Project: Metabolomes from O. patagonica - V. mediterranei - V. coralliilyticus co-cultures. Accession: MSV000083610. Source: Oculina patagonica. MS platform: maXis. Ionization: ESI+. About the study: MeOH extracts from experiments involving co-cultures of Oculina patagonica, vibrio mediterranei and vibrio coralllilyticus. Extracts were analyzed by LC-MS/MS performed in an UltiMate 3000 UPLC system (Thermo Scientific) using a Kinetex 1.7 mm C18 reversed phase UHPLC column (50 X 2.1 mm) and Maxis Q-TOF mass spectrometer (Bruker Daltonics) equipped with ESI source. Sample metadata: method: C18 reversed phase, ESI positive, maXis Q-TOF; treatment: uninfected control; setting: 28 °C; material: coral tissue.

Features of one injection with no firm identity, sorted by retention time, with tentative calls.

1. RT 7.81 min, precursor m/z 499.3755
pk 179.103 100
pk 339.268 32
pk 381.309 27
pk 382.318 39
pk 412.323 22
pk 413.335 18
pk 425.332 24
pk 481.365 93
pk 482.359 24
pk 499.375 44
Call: Neutral losses: H2O to 481.365.

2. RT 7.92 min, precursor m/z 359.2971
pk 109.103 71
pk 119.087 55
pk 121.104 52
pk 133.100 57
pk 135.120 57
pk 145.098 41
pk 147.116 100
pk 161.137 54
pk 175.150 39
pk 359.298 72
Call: Ion formula C24H39O2+; adduct and structure open. This scan alone may not settle the call. Some main peaks are unassigned, so the spectrum may be mixed.

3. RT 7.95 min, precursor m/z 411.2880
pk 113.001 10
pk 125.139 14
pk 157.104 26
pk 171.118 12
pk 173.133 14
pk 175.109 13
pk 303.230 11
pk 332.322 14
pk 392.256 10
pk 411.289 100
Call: Low-mass fragments fit 173.133 C13H17+, 171.118 C13H15+.

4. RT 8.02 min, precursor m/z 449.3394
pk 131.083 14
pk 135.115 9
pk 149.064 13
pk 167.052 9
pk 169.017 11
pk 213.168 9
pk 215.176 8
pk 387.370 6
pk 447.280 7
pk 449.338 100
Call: Tentative composition C29H46NaO2+. Another ion of the same compound would help confirm this.

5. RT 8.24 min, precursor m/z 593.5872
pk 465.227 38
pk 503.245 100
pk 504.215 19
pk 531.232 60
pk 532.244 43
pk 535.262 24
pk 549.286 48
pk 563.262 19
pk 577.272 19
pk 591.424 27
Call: No annotation.

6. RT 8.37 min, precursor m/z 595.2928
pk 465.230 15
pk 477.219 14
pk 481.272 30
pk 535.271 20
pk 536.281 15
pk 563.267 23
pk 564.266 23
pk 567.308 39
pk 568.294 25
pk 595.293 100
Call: Neutral losses: CH4O to 563.267, C2H4O2 to 535.271.

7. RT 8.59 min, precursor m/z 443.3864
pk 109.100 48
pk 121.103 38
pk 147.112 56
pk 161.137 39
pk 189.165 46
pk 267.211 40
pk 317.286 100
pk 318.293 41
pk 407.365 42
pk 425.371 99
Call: Tentative composition C30H51O2+. Some main peaks are unassigned, so the spectrum may be mixed.

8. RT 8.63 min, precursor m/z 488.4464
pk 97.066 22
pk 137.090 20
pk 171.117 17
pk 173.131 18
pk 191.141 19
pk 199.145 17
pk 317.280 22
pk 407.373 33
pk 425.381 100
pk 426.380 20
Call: Tentative composition C32H58NO2+. Some main peaks are unassigned, so the spectrum may be mixed.
